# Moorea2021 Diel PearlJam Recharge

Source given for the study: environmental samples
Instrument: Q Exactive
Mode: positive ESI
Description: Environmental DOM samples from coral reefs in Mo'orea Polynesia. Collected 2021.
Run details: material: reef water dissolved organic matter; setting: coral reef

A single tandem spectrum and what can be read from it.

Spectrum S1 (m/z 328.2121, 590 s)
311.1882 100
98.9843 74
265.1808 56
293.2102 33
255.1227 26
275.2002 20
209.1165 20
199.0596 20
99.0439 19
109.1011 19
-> Ion C17H30NO5+, likely [M+NH4]+ of C17H26O5; structure open. This scan alone may not settle the call.
